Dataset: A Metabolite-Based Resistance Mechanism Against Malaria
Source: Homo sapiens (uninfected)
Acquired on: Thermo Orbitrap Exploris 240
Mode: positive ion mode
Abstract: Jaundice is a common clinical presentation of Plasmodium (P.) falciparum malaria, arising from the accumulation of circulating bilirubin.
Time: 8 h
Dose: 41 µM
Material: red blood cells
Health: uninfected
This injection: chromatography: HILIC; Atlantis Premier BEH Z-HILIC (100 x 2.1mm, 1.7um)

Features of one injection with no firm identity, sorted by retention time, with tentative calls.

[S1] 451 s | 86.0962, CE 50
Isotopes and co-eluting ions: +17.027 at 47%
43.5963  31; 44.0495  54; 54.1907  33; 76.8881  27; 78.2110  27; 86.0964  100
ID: Ion formula C5H12N+; adduct and structure open. A better scan would help confirm this.

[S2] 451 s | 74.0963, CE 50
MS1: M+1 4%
46.0651  11 (C2H8N+ (loss of C2H4)); 56.0494  1; 74.0964  100 (C4H12N+ precursor)
ID: Ion formula C4H12N+; adduct and structure open. Likely class: Organonitrogen compounds. Possibly formed in the source. Confidence 1.00.

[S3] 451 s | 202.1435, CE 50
58.0653  43 (C3H8N+); 114.2351  14; 118.2309  17; 142.1233  49 (C8H16NO+ (loss of C2H4O2)); 195.3462  16; 202.1439  100 (C10H20NO3+ precursor)
ID: Likely formula C10H19NO3 ([M+H]+, ion C10H20NO3+). A better scan would help confirm this. Confidence 0.73. The spectrum may be mixed.

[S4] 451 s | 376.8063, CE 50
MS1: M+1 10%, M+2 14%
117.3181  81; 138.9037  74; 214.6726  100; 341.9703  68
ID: Reads as inorganic or metal-containing ion. A better scan would help confirm this. Confidence 0.78.

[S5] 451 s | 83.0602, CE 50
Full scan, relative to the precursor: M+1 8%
42.0338  100 (C2H4N+ (loss of C2H3N)); 83.0605  12 (C4H7N2+ precursor)
ID: Ion formula C4H7N2+; adduct and structure open. A better scan would help confirm this. Confidence 0.97.

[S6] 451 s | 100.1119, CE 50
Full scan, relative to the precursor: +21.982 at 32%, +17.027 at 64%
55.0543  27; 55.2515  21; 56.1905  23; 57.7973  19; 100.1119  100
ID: Ion formula C6H14N+; adduct and structure open. A better scan would help confirm this.

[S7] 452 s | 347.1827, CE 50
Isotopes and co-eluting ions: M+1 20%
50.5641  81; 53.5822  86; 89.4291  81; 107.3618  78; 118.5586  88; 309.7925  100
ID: Best ion formula, uncertain: C15H32KO6+. Another ion of the same compound would help confirm this. Much of the strong signal is not assigned to this ion.

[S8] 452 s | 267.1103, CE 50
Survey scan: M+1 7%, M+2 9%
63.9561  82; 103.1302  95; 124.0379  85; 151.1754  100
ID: Ion formula C11H20KN2O3+; adduct and structure open. Another ion of the same compound would help confirm this. Much of the strong signal is not assigned to this ion.

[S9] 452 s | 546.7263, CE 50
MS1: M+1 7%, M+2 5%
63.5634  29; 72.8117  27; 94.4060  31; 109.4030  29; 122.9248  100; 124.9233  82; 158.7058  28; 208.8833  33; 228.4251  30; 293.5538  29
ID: Reads as inorganic or metal-containing ion. A better scan would help confirm this. Confidence 0.78.

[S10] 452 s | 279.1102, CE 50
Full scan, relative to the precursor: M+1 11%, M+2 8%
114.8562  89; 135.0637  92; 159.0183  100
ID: Ion formula C12H20KN2O3+; adduct and structure open. Another ion of the same compound would help confirm this. Much of the strong signal is not assigned to this ion.

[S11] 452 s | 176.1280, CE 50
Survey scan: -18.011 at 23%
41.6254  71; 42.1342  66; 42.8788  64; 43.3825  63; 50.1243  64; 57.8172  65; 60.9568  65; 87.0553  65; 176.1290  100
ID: Ion formula C8H18NO3+; adduct and structure open. A better scan would help confirm this. Much of the strong signal is not assigned to this ion.

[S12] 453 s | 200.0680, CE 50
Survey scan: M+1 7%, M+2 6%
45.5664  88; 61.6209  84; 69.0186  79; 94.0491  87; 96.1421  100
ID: Ion formula C7H15KNO3+; adduct and structure open. Another ion of the same compound would help confirm this. Much of the strong signal is not assigned to this ion.

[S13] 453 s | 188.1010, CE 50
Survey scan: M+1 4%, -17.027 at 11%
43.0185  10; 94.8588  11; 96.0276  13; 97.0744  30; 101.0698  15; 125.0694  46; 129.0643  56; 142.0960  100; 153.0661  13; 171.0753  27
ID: Losses from the precursor: NH3 to 171.0753, CH2O2 to 142.0960.

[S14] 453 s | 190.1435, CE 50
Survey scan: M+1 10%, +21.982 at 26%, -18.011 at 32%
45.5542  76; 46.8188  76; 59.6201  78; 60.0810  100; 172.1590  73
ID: Ion formula C9H20NO3+; adduct and structure open. A better scan would help confirm this. Much of the strong signal is not assigned to this ion.

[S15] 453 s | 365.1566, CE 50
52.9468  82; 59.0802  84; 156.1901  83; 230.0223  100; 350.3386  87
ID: Best ion formula, uncertain: C14H30KO8+. Another ion of the same compound would help confirm this. Much of the strong signal is not assigned to this ion.

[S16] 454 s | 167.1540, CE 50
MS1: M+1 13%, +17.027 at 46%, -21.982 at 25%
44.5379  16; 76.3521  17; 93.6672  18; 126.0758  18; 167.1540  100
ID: Best ion formula, uncertain: C10H19N2+. Another ion of the same compound would help confirm this.

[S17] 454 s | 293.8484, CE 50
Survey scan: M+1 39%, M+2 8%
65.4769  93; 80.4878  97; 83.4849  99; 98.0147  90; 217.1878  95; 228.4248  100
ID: Reads as inorganic or metal-containing ion. A better scan would help confirm this. Confidence 0.78.

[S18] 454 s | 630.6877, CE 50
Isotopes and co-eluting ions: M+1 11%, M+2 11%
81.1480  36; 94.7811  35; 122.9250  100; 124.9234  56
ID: Reads as inorganic or metal-containing ion. A better scan would help confirm this. Confidence 0.78.

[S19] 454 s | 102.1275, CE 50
48.0969  7; 74.0965  13 (C4H12N+ (loss of C2H4)); 102.1277  100 (C6H16N+ precursor)
ID: Likely Triethylamine, CCN(CC)CC (C6H15N, [M+H]+). A better scan would help confirm this. Confidence 0.76.
Candidates for C6H15N [M+H]+, with the chance of each: Triethylamine, CCN(CC)CC 76%; not listed 24%
